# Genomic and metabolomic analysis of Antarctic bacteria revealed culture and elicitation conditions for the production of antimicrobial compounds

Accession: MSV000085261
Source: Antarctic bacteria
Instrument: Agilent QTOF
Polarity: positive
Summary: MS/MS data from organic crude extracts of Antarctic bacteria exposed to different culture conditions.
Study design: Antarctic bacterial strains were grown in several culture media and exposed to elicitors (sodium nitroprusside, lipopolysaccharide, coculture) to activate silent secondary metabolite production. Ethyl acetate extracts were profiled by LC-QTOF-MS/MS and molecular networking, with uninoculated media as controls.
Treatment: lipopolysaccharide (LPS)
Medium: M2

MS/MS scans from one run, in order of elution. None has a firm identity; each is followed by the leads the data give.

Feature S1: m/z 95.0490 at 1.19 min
50.015 100
51.022 33 [C4H3+]
53.937 6
55.931 5
63.024 25 [C5H3+]
74.013 16
Result: Ion C6H7O+, likely [M+H]+ of C6H6O; structure open.
Candidates, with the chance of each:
  Phenol, Oc1ccccc1 as [M+H]+, p=0.42
  3-methylpyrylium, Cc1ccc[o+]c1 as [M]+, p=0.03
  not listed, p=0.55

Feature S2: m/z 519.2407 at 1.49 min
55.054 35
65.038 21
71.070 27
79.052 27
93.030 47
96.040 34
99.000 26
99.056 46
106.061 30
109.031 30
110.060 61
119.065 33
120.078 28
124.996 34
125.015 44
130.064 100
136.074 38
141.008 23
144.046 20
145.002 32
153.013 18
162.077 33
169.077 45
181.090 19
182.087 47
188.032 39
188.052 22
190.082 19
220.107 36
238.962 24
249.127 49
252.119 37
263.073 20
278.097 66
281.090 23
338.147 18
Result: By mass alone: 99.056 C4H7N2O+, 65.038 C5H5+, 55.054 C4H7+. Formula: undetermined. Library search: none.

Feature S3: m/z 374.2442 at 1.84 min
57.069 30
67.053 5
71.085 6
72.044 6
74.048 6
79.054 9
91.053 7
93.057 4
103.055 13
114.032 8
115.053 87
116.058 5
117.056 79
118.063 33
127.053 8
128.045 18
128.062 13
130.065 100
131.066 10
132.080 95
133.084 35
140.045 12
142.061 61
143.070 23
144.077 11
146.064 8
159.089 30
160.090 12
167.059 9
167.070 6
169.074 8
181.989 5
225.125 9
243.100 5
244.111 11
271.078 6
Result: By mass alone: 130.065 C9H8N+, 79.054 C6H7+, 72.044 C3H6NO+, 71.085 C5H11+, 57.069 C4H9+. Possible markers: 130.065 (indole methylene). Formula: undetermined. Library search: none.

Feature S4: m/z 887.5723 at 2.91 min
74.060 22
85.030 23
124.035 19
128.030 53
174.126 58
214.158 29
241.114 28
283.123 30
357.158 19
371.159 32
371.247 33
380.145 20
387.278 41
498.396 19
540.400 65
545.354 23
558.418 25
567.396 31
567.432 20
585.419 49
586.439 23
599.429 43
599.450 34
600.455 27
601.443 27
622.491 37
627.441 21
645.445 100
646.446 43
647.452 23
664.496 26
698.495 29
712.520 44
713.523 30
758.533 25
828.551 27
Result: Mass differences fit C5H7NO3 to 758.533. By mass alone: 74.060 C3H8NO+. Formula: undetermined. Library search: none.

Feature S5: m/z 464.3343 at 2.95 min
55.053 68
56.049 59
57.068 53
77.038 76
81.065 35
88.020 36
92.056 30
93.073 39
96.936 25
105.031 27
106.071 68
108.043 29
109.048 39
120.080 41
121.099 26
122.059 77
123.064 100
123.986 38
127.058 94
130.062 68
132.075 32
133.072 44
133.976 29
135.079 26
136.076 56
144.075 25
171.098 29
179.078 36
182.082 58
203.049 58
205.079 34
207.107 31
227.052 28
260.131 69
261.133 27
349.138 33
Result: By mass alone: 144.075 C5H10N3O2+, 109.048 C3H9O4+, 57.068 C4H9+, 56.049 C3H6N+, 55.053 C4H7+. Formula: undetermined. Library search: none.

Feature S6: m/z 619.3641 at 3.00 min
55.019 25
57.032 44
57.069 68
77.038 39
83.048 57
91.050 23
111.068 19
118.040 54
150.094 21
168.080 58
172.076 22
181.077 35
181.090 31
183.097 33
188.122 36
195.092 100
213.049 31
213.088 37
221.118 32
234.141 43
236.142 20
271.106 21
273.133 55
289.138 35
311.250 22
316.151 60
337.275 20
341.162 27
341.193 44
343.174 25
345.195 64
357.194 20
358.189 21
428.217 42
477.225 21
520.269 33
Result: By mass alone: 57.069 C4H9+, 55.019 C3H3O+. Formula: undetermined. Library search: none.

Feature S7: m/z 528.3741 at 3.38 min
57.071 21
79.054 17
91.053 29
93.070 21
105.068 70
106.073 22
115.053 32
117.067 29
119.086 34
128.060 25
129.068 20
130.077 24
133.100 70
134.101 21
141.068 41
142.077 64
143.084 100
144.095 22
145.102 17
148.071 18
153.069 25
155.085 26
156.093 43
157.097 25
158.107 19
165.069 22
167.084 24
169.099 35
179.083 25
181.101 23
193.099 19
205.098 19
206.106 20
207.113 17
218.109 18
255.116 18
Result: By mass alone: 93.070 C7H9+, 57.071 C4H9+. Formula: undetermined. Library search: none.
